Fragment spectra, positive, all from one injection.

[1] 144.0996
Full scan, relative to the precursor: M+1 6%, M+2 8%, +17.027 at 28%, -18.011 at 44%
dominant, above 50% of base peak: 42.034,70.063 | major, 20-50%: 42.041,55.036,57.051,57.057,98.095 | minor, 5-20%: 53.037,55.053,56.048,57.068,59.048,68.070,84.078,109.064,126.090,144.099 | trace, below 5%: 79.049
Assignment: Best ion formula, uncertain: C7H14NO2+. Elutes at 1.6 min. Collision energy 20.
Peaks:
- 126.090 = C7H12NO+
- 109.064 = C7H9O+
- 98.095 = C6H12N+
- 70.063 = C4H8N+
- 59.048 = C3H7O+
- 57.068 = C4H9+
- 56.048 = C3H6N+
- 55.053 = C4H7+
- 53.037 = C4H5+
- 42.034 = C2H4N+

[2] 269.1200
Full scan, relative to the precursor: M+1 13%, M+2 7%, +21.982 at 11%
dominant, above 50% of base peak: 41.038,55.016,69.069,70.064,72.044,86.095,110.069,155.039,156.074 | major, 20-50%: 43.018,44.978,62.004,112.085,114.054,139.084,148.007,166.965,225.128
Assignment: Tentatively N-Acetyl-L-carnosine, CC(=O)NCCC(=O)NC(Cc1cnc[nH]1)C(=O)O or a related isomer (C11H16N4O4, [M+H]+). A better scan would help confirm this. Elutes at 1.6 min. Collision energy 20.
Structure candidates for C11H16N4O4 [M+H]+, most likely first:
- 17% N-Acetyl-L-carnosine, CC(=O)NCCC(=O)NC(Cc1cnc[nH]1)C(=O)O
- 4% Hydroxyprolyl-Histidine, O=C(O)C(Cc1cnc[nH]1)NC(=O)C1CC(O)CN1
- 79% none of these
Peaks:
- 139.084 = C7H11N2O+
- 114.054 = C5H8NO2+
- 112.085 = C5H10N3+
- 110.069 = C5H8N3+
- 86.095 = C5H12N+
- 72.044 = C3H6NO+
- 70.064 = C4H8N+
- 69.069 = C5H9+
- 62.004 = C4N+
- 43.018 = C2H3O+
- 41.038 = C3H5+

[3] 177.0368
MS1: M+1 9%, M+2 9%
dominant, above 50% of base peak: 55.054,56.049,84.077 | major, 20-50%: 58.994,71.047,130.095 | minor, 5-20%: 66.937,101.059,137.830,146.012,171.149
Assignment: Ion formula C6H9O6+; adduct and structure open. A better scan would help confirm this. Some main peaks are unassigned, so the spectrum may be mixed. Elutes at 1.6 min. Collision energy 20.

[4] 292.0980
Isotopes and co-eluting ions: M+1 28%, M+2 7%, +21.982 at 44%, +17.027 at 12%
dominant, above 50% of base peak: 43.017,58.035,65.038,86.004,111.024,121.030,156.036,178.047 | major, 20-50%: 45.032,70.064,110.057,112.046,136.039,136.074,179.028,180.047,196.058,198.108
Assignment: Low-mass fragments fit 70.064 C4H8N+, 45.032 C2H5O+, 43.017 C2H3O+. No confident formula. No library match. Elutes at 1.6 min. Collision energy 20.

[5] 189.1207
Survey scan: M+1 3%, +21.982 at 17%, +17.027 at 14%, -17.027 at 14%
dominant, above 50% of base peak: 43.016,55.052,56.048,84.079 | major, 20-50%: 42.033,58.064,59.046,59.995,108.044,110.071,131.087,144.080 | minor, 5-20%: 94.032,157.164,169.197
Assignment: Likely formula C8H16N2O3 ([M+H]+, ion C8H17N2O3+). Elutes at 1.6 min. Collision energy 20.
Structure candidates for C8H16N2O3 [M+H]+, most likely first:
- 13% N-alpha-acetyllysine, CC(=O)NC(CCCCN)C(=O)O
- 87% none of these
Peaks:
- 108.044 = C6H6NO+
- 84.079 = C5H10N+
- 58.064 = C3H8N+
- 56.048 = C3H6N+
- 42.033 = C2H4N+

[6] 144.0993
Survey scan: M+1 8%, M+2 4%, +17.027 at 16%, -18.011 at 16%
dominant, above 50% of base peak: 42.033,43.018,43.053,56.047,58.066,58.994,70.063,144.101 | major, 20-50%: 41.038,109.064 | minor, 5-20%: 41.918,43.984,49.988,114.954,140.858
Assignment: Ion formula C7H14NO2+; adduct and structure open. A better scan would help confirm this. Elutes at 1.6 min. Collision energy 20.
Peaks:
- 144.101 = C7H14NO2+ precursor
- 109.064 = C7H9O+
- 58.066 = C3H8N+
- 43.053 = C3H7+
- 43.018 = C2H3O+
- 42.033 = C2H4N+
- 41.038 = C3H5+

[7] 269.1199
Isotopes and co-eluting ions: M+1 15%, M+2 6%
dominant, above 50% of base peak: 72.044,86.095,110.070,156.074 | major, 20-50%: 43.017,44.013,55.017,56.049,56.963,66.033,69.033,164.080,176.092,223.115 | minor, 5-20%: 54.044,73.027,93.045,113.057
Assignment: Ion formula C11H17N4O4+; adduct and structure open. A better scan would help confirm this. Elutes at 1.6 min. Collision energy 20.
Peaks:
- 176.092 = C7H14NO4+
- 164.080 = C8H10N3O+
- 110.070 = C5H8N3+
- 93.045 = C5H5N2+
- 86.095 = C5H12N+
- 73.027 = C3H5O2+
- 72.044 = C3H6NO+
- 69.033 = C4H5O+
- 66.033 = C4H4N+
- 56.049 = C3H6N+
- 55.017 = C3H3O+
- 44.013 = CH2NO+
- 43.017 = C2H3O+

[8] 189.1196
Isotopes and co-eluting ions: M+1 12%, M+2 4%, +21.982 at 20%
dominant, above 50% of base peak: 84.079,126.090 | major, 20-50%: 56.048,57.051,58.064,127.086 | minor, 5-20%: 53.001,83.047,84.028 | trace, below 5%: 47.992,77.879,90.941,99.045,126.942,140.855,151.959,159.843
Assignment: Low-mass fragments fit 56.048 C3H6N+. No confident formula. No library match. Elutes at 1.7 min. Collision energy 20.

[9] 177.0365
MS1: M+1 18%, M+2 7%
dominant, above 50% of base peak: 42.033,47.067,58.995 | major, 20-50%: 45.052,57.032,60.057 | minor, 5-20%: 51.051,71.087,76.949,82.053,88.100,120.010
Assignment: Ion formula C6H9O6+; adduct and structure open. A better scan would help confirm this. Some main peaks are unassigned, so the spectrum may be mixed. Elutes at 1.7 min. Collision energy 20.

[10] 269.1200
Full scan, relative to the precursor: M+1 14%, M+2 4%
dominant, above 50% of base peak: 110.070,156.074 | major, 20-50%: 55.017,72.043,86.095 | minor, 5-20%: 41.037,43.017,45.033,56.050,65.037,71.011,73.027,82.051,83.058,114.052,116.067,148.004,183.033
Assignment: Tentatively N-Acetyl-L-carnosine, CC(=O)NCCC(=O)NC(Cc1cnc[nH]1)C(=O)O (C11H16N4O4, [M+H]+). A better scan would help confirm this. Elutes at 1.7 min. Collision energy 20.
Structure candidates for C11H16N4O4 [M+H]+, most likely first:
- 66% N-Acetyl-L-carnosine, CC(=O)NCCC(=O)NC(Cc1cnc[nH]1)C(=O)O
- 34% none of these
Peaks:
- 110.070 = C5H8N3+
- 86.095 = C5H12N+
- 73.027 = C3H5O2+
- 72.043 = C3H6NO+
- 65.037 = C5H5+
- 56.050 = C3H6N+
- 55.017 = C3H3O+
- 45.033 = C2H5O+
- 43.017 = C2H3O+
- 41.037 = C3H5+

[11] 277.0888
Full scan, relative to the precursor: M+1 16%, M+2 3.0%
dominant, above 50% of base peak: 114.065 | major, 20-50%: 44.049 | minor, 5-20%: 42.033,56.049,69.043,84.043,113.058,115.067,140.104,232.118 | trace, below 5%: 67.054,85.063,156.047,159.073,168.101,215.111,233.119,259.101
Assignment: Best ion formula, uncertain: C12H13N4O4+. A better scan would help confirm this. Elutes at 1.7 min. Collision energy 20.
Peaks:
- 114.065 = C4H8N3O+
- 84.043 = C4H6NO+
- 69.043 = C3H5N2+
- 67.054 = C5H7+
- 56.049 = C3H6N+
- 44.049 = C2H6N+
- 42.033 = C2H4N+

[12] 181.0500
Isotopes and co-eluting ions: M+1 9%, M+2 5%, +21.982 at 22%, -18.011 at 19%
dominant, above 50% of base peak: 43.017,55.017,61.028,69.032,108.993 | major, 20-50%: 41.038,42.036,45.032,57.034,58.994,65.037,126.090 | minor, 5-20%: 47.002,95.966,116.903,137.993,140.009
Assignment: Best ion formula, uncertain: C6H13O4S+. A better scan would help confirm this. Elutes at 1.7 min. Collision energy 20.
Peaks:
- 108.993 = C2H5O3S+
- 69.032 = C4H5O+
- 65.037 = C5H5+
- 61.028 = C2H5O2+
- 58.994 = C2H3S+
- 57.034 = C3H5O+
- 55.017 = C3H3O+
- 45.032 = C2H5O+
- 43.017 = C2H3O+
- 41.038 = C3H5+

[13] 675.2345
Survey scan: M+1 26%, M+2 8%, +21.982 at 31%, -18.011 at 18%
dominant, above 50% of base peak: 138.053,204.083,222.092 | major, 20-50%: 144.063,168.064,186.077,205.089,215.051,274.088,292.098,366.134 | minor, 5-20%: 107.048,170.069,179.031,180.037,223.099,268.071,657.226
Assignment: Likely 6'-SLN, CC(=O)NC1C(O)OC(CO)C(OC2OC(COC3(C(=O)O)CC(O)C(NC(C)=O)C(C(O)C(O)CO)O3)C(O)C(O)C2O)C1O or a close isomer (C25H42N2O19, [M+H]+). Elutes at 1.7 min. Collision energy 20.
Structure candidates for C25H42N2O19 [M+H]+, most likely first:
- 18% 6'-SLN, CC(=O)NC1C(O)OC(CO)C(OC2OC(COC3(C(=O)O)CC(O)C(NC(C)=O)C(C(O)C(O)CO)O3)C(O)C(O)C2O)C1O
- 10% Adgggg, CC(=O)NC1C(O)CC(OC2C(O)C(CO)OC(OC3C(O)C(CO)OC(O)C3NC(C)=O)C2O)(C(=O)O)OC1C(O)C(O)CO
- 3% 3'-SLN, CC(=O)NC1C(O)OC(CO)C(OC2OC(CO)C(O)C(OC3(C(=O)O)CC(O)C(NC(C)=O)C(C(O)C(O)CO)O3)C2O)C1O
- 69% none of these
Peaks:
- 657.226 = C25H41N2O18+
- 222.092 = C15H12NO+
- 186.077 = C8H12NO4+
- 179.031 = C4H7N2O6+
- 168.064 = C8H10NO3+
- 138.053 = C7H8NO2+
- 107.048 = C7H7O+

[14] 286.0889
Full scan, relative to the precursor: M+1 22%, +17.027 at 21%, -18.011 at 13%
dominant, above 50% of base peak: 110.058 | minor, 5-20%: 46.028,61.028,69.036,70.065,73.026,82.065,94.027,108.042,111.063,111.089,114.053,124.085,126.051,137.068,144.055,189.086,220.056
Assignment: Best ion formula, uncertain: C12H16NO7+. A better scan would help confirm this. Elutes at 1.7 min. Collision energy 20.
Structure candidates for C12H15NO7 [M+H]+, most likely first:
- 15% Nc1ccc(OC2OC(C(=O)O)C(O)C(O)C2O)cc1
- 7% Nc1ccccc1OC1OC(C(=O)O)C(O)C(O)C1O
- 78% none of these
Peaks:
- 114.053 = C5H8NO2+
- 110.058 = C6H8NO+
- 108.042 = C6H6NO+
- 94.027 = C5H4NO+
- 82.065 = C5H8N+
- 70.065 = C4H8N+
- 61.028 = C2H5O2+
- 46.028 = CH4NO+

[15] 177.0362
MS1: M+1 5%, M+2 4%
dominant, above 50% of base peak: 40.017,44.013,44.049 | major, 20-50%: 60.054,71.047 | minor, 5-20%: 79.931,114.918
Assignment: Ion formula C6H9O6+; adduct and structure open. A better scan would help confirm this. Some main peaks are unassigned, so the spectrum may be mixed. Elutes at 1.7 min. Collision energy 20.

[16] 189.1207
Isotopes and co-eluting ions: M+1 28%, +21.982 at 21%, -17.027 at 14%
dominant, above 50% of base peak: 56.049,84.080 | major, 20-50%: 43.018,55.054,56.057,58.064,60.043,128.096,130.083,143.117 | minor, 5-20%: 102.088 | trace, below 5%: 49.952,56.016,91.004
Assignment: Mass differences fit CH2O2 to 143.117. Low-mass fragments fit 84.080 C5H10N+, 60.043 C2H6NO+, 58.064 C3H8N+, 56.049 C3H6N+, 55.054 C4H7+. No confident formula. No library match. Elutes at 1.7 min. Collision energy 20.

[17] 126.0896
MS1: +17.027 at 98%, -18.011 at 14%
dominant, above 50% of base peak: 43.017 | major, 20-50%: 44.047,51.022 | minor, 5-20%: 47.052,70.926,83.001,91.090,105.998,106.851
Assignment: Ion formula C7H12NO+; adduct and structure open. A better scan would help confirm this. Elutes at 1.7 min. Collision energy 20.
Peaks:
- 51.022 = C4H3+
- 44.047 = C2H6N+
- 43.017 = C2H3O+

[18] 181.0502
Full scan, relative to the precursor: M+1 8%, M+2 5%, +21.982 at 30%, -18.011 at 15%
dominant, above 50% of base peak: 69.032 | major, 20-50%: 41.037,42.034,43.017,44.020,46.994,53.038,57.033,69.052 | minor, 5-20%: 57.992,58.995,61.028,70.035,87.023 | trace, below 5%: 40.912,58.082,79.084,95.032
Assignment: Best ion formula, uncertain: C6H13O4S+. A better scan would help confirm this. Elutes at 1.7 min. Collision energy 20.
Peaks:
- 69.032 = C4H5O+
- 61.028 = C2H5O2+
- 58.995 = C2H3S+
- 57.033 = C3H5O+
- 53.038 = C4H5+
- 46.994 = CH3S+
- 43.017 = C2H3O+
- 41.037 = C3H5+

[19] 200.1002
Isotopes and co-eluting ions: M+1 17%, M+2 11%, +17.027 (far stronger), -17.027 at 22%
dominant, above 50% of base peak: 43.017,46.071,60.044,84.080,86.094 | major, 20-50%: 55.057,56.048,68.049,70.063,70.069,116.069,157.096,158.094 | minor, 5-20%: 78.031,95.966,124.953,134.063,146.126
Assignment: Tentatively Acetylcitrulline, CC(=O)NC(CCCNC(N)=O)C(=O)O or a related isomer (C8H15N3O4, [M+H-H2O]+). A better scan would help confirm this. Elutes at 1.7 min. Collision energy 20.
Structure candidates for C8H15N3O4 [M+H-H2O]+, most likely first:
- 36% Acetylcitrulline, CC(=O)NC(CCCNC(N)=O)C(=O)O
- 64% none of these
Peaks:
- 157.096 = C7H13N2O2+
- 116.069 = C5H10NO2+
- 86.094 = C5H12N+
- 84.080 = C5H10N+
- 70.063 = C4H8N+
- 68.049 = C4H6N+
- 60.044 = C2H6NO+
- 56.048 = C3H6N+
- 43.017 = C2H3O+

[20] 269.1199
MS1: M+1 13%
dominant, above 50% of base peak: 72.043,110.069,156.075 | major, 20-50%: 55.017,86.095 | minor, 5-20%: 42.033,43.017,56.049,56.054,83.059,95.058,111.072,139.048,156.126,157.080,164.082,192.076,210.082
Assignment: Tentatively N-Acetyl-L-carnosine, CC(=O)NCCC(=O)NC(Cc1cnc[nH]1)C(=O)O (C11H16N4O4, [M+H]+). Elutes at 1.7 min. Collision energy 20.
Structure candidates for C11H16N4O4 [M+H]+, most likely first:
- 59% N-Acetyl-L-carnosine, CC(=O)NCCC(=O)NC(Cc1cnc[nH]1)C(=O)O
- 41% none of these
Peaks:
- 192.076 = C9H10N3O2+
- 164.082 = C8H10N3O+
- 156.075 = C6H10N3O2+
- 139.048 = C6H7N2O2+
- 110.069 = C5H8N3+
- 95.058 = C5H7N2+
- 86.095 = C5H12N+
- 83.059 = C4H7N2+
- 72.043 = C3H6NO+
- 56.049 = C3H6N+
- 55.017 = C3H3O+
- 43.017 = C2H3O+
- 42.033 = C2H4N+

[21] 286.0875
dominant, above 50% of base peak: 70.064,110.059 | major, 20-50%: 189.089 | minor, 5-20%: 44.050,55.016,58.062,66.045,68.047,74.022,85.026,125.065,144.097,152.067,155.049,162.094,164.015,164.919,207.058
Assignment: Best ion formula, uncertain: C12H16NO7+. A better scan would help confirm this. The spectrum may be mixed. Elutes at 1.7 min. Collision energy 20.
Structure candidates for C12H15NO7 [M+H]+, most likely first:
- 15% Nc1ccc(OC2OC(C(=O)O)C(O)C(O)C2O)cc1
- 7% Nc1ccccc1OC1OC(C(=O)O)C(O)C(O)C1O
- 78% none of these
Peaks:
- 155.049 = C11H7O+
- 110.059 = C6H8NO+
- 85.026 = C4H5O2+
- 74.022 = C2H4NO2+
- 70.064 = C4H8N+
- 68.047 = C4H6N+
- 55.016 = C3H3O+
- 44.050 = C2H6N+

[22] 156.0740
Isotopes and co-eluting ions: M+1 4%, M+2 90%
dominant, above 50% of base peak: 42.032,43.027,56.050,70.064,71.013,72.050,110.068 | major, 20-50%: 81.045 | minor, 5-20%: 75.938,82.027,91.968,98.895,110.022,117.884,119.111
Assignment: Likely formula C6H9N3O2 ([M+H]+, ion C6H10N3O2+). A better scan would help confirm this. Elutes at 1.7 min. Collision energy 20.
Structure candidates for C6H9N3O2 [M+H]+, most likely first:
- 44% histidine, NC(Cc1c[nH]cn1)C(=O)O
- 4% medazomide, CN1N=C(C(N)=O)CCC1=O
- 3% 4-azido-6,8-dioxabicyclo[3.2.1]octane, [N-]=[N+]=NC1CCC2COC1O2
- 49% none of these
Peaks:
- 110.022 = C5H4NO2+
- 82.027 = C4H4NO+
- 81.045 = C4H5N2+
- 71.013 = C3H3O2+
- 70.064 = C4H8N+
- 56.050 = C3H6N+
- 42.032 = C2H4N+

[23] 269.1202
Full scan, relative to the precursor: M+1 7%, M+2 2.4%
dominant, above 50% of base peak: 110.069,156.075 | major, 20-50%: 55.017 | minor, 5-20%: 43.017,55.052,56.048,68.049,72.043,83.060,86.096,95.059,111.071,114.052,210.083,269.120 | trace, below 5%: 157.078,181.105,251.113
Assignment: Tentatively N-Acetyl-L-carnosine, CC(=O)NCCC(=O)NC(Cc1cnc[nH]1)C(=O)O (C11H16N4O4, [M+H]+). Class: Peptidomimetics. Elutes at 1.7 min. Collision energy 20.
Structure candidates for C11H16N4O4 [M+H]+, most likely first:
- 60% N-Acetyl-L-carnosine, CC(=O)NCCC(=O)NC(Cc1cnc[nH]1)C(=O)O
- 40% none of these
Peaks:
- 269.120 = C11H17N4O4+ precursor
- 156.075 = C6H10N3O2+
- 110.069 = C5H8N3+
- 95.059 = C5H7N2+
- 86.096 = C5H12N+
- 83.060 = C4H7N2+
- 72.043 = C3H6NO+
- 68.049 = C4H6N+
- 56.048 = C3H6N+
- 55.052 = C4H7+
- 55.017 = C3H3O+
- 43.017 = C2H3O+

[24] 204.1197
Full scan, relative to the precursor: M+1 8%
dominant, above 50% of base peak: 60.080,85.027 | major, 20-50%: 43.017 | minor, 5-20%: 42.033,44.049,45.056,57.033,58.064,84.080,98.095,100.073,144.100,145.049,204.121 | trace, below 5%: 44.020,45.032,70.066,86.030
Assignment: Tentatively Acetylcarnitine, CC(=O)OC(CC(=O)O)C[N+](C)(C)C or a related isomer (C9H18NO4, [M]+). Elutes at 1.7 min. Collision energy 20.
Structure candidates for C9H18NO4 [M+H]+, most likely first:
- 30% Acetylcarnitine, CC(=O)OC(CC(=O)O)C[N+](C)(C)C
- 70% none of these
Peaks:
- 204.121 = C9H18NO4+ precursor
- 145.049 = C6H9O4+
- 144.100 = C7H14NO2+
- 100.073 = C5H10NO+
- 98.095 = C6H12N+
- 85.027 = C4H5O2+
- 84.080 = C5H10N+
- 60.080 = C3H10N+
- 58.064 = C3H8N+
- 57.033 = C3H5O+
- 45.032 = C2H5O+
- 44.049 = C2H6N+
- 43.017 = C2H3O+
- 42.033 = C2H4N+

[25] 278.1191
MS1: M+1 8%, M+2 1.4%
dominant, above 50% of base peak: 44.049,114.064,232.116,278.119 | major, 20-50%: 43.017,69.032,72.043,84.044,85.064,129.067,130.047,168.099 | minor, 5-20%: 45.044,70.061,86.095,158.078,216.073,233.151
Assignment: Likely formula C11H19NO7 ([M+H]+, ion C11H20NO7+). A better scan would help confirm this. Elutes at 1.7 min. Collision energy 20.
Peaks:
- 278.119 = C11H20NO7+ precursor
- 232.116 = C10H18NO5+
- 168.099 = C9H14NO2+
- 130.047 = C5H8NO3+
- 129.067 = C10H9+
- 86.095 = C5H12N+
- 85.064 = C5H9O+
- 84.044 = C4H6NO+
- 72.043 = C3H6NO+
- 69.032 = C4H5O+
- 44.049 = C2H6N+
- 43.017 = C2H3O+

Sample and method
Source: Homo sapiens
MS platform: Bruker TIMS tof MS
Material: urine
Extract: untreated raw urine
Sample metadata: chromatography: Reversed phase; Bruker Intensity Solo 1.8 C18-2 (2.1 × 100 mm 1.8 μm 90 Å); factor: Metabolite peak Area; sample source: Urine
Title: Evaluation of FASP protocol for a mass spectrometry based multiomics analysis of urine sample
